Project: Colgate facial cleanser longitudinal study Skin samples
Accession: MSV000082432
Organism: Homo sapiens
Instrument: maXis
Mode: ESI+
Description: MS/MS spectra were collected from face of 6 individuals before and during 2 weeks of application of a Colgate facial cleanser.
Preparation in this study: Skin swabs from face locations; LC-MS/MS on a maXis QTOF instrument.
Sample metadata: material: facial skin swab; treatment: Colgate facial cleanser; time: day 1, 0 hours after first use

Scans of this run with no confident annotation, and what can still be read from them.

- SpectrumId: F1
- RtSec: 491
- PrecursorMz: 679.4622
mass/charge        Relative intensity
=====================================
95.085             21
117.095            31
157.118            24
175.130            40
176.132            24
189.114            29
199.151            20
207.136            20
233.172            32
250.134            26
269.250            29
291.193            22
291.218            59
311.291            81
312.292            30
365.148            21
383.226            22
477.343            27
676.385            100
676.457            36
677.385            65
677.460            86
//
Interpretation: By mass alone: 95.085 C7H11+.

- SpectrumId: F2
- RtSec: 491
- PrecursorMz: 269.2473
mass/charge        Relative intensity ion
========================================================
81.069             6                  C6H9+
97.102             10                 C7H13+
98.105             5
111.118            5                  C8H15+
115.078            11
121.101            10                 C9H13+
123.117            8                  C9H15+
135.117            7                  C10H15+
149.138            5
153.126            5
163.148            13
177.165            6
185.154            9                  C11H21O2+ loss of C6H12
195.176            5
195.210            7
199.173            7
205.198            13
219.211            48                 C16H27+ loss of CH6O2
223.204            11
237.221            91                 C16H29O+ loss of CH4O
238.223            19
269.248            100                precursor
//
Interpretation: A weak lead: FA 16:1 methyl ester, C17H32O2, [M+H]+. A better scan would help confirm this. Estimated probability 0.54.

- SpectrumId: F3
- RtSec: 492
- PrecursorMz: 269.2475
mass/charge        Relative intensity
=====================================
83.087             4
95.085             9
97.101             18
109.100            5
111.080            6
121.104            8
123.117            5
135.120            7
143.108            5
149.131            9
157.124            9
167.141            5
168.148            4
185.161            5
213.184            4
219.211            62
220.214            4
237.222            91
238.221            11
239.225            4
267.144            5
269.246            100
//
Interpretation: Neutral losses: CH4O to 237.222. Formula candidates: C17H33O2+ 0.63. If right, neutral C17H32O2, [M+H]+. Under C17H33O2+: assigned ions: 237.222 C16H29O+, 219.211 C16H27+, 213.184 C13H25O2+, 123.117 C9H15+, 111.080 C7H11O+, 109.100 C8H13+, 97.101 C7H13+, 95.085 C7H11+.

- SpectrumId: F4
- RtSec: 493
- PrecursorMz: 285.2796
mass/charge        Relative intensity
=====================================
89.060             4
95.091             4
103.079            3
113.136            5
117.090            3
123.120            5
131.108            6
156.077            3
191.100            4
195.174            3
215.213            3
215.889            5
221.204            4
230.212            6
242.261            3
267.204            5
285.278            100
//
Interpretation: Tentatively ethyl hexadecanoate, CCCCCCCCCCCCCCCC(=O)OCC or a related isomer (C18H36O2, [M+H]+).

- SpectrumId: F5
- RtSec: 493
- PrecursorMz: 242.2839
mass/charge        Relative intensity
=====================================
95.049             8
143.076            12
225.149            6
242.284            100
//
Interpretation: Ion formula C16H36N+; adduct and structure open.

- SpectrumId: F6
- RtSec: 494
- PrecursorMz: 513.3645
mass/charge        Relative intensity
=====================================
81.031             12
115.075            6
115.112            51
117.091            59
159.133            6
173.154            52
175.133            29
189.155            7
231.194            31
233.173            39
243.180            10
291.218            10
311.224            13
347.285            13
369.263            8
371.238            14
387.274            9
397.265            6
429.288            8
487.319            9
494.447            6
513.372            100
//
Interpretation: By mass alone: 173.154 C10H21O2+, 117.091 C6H13O2+, 115.112 C7H15O+.

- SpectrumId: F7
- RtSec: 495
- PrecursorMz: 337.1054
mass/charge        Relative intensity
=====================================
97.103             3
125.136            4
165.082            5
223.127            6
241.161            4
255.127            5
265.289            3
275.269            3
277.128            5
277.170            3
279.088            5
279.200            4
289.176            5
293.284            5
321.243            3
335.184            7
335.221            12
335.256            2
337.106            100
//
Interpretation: Ion formula probably C18H18NaO5+. A better scan would help confirm this.

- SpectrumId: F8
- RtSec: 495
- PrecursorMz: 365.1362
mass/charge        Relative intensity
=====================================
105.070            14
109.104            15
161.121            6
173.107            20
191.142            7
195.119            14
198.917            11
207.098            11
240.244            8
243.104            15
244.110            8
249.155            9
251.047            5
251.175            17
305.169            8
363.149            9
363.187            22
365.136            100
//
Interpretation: Ion formula probably C20H22NaO5+. A better scan would help confirm this.

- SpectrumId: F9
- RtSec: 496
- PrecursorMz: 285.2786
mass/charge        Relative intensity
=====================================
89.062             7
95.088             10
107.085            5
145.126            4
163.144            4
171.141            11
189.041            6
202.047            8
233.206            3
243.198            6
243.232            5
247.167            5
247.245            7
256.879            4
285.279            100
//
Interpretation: Ion formula C18H37O2+; adduct and structure open. A better scan would help confirm this.

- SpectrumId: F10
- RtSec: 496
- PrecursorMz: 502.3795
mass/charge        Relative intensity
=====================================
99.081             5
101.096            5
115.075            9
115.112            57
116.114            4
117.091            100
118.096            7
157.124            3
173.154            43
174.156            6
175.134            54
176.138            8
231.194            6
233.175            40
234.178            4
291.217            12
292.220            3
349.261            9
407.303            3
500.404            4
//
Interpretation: By mass alone: 173.154 C10H21O2+, 117.091 C6H13O2+, 115.112 C7H15O+, 115.075 C6H11O2+.

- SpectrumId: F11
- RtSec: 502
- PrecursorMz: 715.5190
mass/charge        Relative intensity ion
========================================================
95.048             8
115.075            11                 C6H11O2+
117.090            42                 C6H13O2+
118.095            11
149.060            10                 C9H9O2+
175.131            99
193.145            9
215.141            10
233.175            100                C12H25O4+
234.180            9
267.193            9
291.212            41                 C22H27+
320.224            9
349.254            44                 C25H33O+
369.250            10                 C17H37O8+
407.300            14                 C21H43O7+
459.227            9
465.330            10
523.377            12
617.457            12
618.454            12
715.518            43
//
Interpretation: [M+H]+ of C36H74O13, probably PPG (12), CC(O)COC(C)COC(C)COC(C)COC(C)COC(C)COC(C)COC(C)COC(C)COC(C)COC(C)COC(C)CO. Likely class: Organooxygen compounds. Estimated probability 0.83.
Ranked candidates for C36H74O13 [M+H]+: 0.83 PPG (12), CC(O)COC(C)COC(C)COC(C)COC(C)COC(C)COC(C)COC(C)COC(C)COC(C)COC(C)COC(C)CO; 0.17 something else

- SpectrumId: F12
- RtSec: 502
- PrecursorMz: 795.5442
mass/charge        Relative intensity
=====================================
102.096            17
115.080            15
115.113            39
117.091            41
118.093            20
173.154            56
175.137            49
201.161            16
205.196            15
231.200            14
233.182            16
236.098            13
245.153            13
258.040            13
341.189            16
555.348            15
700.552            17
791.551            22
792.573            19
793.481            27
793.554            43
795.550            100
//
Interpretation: By mass alone: 173.154 C10H21O2+, 115.113 C7H15O+.

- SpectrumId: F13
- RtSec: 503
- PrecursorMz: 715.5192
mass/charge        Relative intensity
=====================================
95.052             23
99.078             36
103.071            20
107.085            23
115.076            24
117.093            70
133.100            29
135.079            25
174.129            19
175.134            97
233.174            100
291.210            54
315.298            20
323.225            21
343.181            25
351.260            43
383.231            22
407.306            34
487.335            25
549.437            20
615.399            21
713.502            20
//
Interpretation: Ion formula probably C36H75O13+.

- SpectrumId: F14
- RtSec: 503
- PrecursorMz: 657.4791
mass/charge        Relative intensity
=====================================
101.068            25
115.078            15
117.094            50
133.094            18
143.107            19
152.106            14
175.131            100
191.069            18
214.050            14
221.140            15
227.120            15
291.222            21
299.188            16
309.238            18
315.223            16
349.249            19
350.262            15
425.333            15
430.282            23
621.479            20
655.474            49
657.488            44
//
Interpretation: Ion formula probably C33H69O12+. This spectrum alone may not be enough to confirm it. Some main peaks are unassigned, so the spectrum may be mixed.

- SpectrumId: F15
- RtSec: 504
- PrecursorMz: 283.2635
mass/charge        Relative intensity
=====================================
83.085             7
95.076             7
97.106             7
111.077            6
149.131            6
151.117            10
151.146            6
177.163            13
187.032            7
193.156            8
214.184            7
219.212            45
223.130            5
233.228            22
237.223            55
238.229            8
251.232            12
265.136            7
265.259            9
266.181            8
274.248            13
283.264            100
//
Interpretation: A weak lead: FA 16:1 ethyl ester, C18H34O2, [M+H]+.
